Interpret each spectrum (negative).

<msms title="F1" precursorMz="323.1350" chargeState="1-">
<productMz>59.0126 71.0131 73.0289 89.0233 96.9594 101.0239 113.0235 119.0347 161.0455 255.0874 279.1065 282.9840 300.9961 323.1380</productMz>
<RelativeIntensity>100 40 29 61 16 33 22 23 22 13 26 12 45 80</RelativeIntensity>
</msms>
No confident formula. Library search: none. The spectrum may be mixed. tR 302 s. CE 40.

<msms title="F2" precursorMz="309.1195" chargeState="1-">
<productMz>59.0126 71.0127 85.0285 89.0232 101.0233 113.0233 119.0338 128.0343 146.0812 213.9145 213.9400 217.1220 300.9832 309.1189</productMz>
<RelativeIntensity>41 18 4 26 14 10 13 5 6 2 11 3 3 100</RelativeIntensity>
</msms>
No confident formula. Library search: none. tR 299 s. CE 40.

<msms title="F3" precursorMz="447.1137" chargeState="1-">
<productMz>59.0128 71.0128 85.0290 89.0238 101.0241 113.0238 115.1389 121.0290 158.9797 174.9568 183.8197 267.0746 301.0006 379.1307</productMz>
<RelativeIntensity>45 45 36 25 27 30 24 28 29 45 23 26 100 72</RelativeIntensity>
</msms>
No confident formula. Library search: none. tR 302 s. CE 40.

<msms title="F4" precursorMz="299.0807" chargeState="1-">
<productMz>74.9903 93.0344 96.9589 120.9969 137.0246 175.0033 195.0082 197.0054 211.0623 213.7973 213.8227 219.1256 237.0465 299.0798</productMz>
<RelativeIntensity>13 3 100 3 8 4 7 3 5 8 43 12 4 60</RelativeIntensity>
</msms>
Best ion formula, uncertain: C10H19O8S-. Confidence 0.62. tR 300 s. CE 40.
Assigned peaks: m/z 299.0798 C10H19O8S- (precursor) | m/z 211.0623 C7H15O5S- (loss of C3H4O3) | m/z 96.9589 HO4S- | m/z 74.9903 C2H3OS-

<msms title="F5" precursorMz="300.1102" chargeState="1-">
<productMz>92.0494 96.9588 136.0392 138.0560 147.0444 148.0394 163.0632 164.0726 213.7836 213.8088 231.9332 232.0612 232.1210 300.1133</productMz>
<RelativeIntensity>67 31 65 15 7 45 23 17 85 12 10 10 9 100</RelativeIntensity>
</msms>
Neutral losses: C6H10O5 to 138.0560. No confident formula. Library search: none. tR 305 s. CE 40.

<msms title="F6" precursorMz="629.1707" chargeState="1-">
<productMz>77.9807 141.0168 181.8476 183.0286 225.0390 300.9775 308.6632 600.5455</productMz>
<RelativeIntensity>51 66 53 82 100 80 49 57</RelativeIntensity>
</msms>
Best ion formula, uncertain: C25H34NaO17-. Another ion of the same compound would help confirm this. tR 301 s. CE 40.

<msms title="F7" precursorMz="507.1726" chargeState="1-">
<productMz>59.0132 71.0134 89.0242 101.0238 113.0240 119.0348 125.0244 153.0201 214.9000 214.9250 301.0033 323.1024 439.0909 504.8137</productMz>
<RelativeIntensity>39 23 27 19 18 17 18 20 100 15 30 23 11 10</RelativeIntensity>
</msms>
Best ion formula, uncertain: C21H31O14-. Confidence 0.81. tR 302 s. CE 40.
Assigned peaks: m/z 301.0033 C7H9O13- | m/z 125.0244 C6H5O3- | m/z 119.0348 C4H7O4- | m/z 113.0240 C5H5O3- | m/z 101.0238 C4H5O3- | m/z 89.0242 C3H5O3- | m/z 71.0134 C3H3O2- | m/z 59.0132 C2H3O2-

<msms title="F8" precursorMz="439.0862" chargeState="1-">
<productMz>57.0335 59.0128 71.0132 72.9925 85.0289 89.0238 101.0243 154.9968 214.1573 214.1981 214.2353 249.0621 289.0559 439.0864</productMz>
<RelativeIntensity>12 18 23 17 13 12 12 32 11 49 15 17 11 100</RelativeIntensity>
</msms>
No confident formula. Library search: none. tR 302 s. CE 40.

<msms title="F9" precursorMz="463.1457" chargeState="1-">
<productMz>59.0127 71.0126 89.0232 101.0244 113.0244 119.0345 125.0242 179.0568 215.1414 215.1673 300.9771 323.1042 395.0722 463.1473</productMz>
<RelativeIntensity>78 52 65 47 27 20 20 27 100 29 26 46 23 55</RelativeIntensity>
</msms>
No confident formula. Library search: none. tR 299 s. CE 40.

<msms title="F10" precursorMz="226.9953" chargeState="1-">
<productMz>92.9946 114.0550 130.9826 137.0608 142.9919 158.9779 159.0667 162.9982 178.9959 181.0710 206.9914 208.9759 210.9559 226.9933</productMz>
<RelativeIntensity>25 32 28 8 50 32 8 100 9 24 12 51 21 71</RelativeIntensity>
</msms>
Composition C5H2F7O2-; not identified further. The spectrum may be mixed. tR 305 s. CE 40.

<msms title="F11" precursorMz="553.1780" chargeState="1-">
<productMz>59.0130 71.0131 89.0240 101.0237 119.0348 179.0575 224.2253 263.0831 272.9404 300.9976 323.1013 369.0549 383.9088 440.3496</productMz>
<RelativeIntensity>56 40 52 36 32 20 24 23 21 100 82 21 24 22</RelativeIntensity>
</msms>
Best ion formula, uncertain: C22H33O16-. Another ion of the same compound would help confirm this. Confidence 0.89. tR 300 s. CE 40.
Assigned peaks: m/z 119.0348 C4H7O4- | m/z 101.0237 C4H5O3- | m/z 89.0240 C3H5O3- | m/z 71.0131 C3H3O2- | m/z 59.0130 C2H3O2-

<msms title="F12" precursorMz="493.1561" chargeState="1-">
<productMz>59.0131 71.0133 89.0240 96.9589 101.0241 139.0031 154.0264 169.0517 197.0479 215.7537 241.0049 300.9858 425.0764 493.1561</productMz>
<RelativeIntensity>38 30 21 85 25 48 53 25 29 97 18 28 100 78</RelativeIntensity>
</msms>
No confident formula. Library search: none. tR 305 s. CE 40.

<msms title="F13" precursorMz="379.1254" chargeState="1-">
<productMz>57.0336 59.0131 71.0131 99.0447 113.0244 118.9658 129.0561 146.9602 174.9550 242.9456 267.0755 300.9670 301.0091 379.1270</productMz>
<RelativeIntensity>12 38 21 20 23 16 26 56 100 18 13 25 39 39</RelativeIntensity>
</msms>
Best ion formula, uncertain: C15H23O11-. Another ion of the same compound would help confirm this. The spectrum may be mixed. tR 298 s. CE 40.

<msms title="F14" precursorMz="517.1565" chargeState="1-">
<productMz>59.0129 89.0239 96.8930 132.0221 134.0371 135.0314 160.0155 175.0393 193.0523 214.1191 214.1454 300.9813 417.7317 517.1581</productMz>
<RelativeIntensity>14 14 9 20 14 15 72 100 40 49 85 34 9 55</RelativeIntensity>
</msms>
No confident formula. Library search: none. tR 302 s. CE 40.

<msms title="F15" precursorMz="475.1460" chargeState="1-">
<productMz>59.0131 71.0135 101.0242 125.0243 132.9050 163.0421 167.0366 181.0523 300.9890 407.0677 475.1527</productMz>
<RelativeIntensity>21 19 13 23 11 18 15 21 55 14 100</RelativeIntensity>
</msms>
No confident formula. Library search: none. tR 301 s. CE 40.

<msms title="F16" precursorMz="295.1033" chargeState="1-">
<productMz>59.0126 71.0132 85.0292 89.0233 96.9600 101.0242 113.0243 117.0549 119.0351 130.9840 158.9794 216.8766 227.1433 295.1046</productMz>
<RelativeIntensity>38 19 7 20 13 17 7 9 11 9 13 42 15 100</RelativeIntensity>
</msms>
No confident formula. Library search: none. tR 304 s. CE 40.

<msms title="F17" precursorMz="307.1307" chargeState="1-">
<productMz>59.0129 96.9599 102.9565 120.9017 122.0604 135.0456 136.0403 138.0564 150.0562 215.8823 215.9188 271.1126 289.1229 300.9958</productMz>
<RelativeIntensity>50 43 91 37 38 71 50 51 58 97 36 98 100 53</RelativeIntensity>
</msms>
No confident formula. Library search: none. The spectrum may be mixed. tR 304 s. CE 40.

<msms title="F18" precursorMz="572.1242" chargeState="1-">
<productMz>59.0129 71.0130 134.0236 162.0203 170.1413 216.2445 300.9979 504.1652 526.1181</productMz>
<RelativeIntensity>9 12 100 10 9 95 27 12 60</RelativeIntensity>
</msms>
Best ion formula, uncertain: C21H27NNaO16-. Another ion of the same compound would help confirm this. tR 303 s. CE 40.

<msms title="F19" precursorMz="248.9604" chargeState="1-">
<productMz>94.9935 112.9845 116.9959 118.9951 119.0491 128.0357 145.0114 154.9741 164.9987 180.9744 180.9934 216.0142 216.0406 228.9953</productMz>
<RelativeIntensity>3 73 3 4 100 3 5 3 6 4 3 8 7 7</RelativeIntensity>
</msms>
Likely salt cluster ion: C4H4O8Na3-. Confidence 0.96. The spectrum may be mixed. tR 305 s. CE 40.

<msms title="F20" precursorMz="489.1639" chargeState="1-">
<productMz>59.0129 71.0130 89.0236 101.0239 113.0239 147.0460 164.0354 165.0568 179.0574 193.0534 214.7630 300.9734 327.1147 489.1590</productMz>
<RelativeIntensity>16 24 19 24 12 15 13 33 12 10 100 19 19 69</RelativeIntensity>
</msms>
Neutral losses: C12H20O10 to 165.0568. No confident formula. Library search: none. tR 300 s. CE 40.

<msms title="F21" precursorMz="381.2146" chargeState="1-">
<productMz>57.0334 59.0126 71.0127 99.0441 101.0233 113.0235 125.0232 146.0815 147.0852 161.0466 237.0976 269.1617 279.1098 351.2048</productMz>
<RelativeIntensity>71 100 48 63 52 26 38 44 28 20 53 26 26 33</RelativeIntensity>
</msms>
Formula candidates: C18H29N4O5- 0.43. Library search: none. The spectrum may be mixed. tR 300 s. CE 40.

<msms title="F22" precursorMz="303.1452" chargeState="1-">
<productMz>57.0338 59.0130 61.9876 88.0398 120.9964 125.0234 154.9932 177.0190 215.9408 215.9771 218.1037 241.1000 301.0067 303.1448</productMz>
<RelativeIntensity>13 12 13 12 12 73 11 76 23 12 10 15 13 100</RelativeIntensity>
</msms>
No confident formula. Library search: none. The spectrum may be mixed. tR 300 s. CE 40.

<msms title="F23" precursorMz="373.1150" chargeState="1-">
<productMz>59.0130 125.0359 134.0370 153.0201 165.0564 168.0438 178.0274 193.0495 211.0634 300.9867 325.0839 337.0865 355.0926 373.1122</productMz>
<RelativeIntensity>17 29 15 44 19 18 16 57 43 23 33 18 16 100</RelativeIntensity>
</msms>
Composition C16H21O10-; not identified further. A better scan would help confirm this. tR 302 s. CE 40.

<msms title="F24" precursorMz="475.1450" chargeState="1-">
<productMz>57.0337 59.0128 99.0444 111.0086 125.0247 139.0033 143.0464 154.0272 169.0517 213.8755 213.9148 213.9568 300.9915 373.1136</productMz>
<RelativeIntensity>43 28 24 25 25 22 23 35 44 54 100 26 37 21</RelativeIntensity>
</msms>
Best ion formula, uncertain: C20H27O13-. Another ion of the same compound would help confirm this. tR 304 s. CE 40.

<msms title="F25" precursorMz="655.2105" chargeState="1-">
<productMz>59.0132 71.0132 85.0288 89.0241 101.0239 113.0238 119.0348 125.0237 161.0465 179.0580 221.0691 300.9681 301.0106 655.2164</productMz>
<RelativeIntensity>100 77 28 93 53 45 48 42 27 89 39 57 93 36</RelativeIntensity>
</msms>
Best ion formula, uncertain: C26H39O19-. Confidence 0.83. tR 298 s. CE 40.
Assigned peaks: m/z 125.0237 C6H5O3- | m/z 119.0348 C4H7O4- | m/z 113.0238 C5H5O3- | m/z 101.0239 C4H5O3- | m/z 89.0241 C3H5O3- | m/z 85.0288 C4H5O2- | m/z 71.0132 C3H3O2- | m/z 59.0132 C2H3O2-

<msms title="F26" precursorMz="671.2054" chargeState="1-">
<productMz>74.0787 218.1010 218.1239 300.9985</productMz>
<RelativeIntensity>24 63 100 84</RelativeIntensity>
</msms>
Best ion formula, uncertain: C26H39O20-. Another ion of the same compound would help confirm this. Some main peaks are unassigned, so the spectrum may be mixed. tR 299 s. CE 40.

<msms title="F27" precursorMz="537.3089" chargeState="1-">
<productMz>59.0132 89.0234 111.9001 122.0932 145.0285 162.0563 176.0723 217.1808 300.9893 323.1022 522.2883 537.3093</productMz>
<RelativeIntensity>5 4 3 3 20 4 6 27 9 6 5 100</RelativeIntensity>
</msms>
No confident formula. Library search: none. tR 304 s. CE 40.

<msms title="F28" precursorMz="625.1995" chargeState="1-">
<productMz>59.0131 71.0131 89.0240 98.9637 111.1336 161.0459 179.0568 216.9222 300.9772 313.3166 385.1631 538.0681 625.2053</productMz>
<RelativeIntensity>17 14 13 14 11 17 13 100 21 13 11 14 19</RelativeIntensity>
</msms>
Composition C25H37O18-; not identified further. A better scan would help confirm this. Some main peaks are unassigned, so the spectrum may be mixed. tR 304 s. CE 40.

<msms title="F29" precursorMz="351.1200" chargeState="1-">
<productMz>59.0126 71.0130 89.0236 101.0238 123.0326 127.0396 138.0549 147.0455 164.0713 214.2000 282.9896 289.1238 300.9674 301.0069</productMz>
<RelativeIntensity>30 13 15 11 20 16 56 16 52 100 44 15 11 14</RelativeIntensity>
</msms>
No confident formula. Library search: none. The spectrum may be mixed. tR 298 s. CE 40.

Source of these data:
Organism or sample type: Triticum aestivum
Mass spectrometer: Thermo Q Exactive HF-X Orbitrap
Study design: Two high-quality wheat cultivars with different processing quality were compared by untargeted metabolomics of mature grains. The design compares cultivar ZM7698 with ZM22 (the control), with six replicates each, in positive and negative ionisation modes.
Run details: strain: Zhengmai 7698; method: negative polarity, C18; extract: 80% methanol; material: grain; cultivar: ZM7698
Project: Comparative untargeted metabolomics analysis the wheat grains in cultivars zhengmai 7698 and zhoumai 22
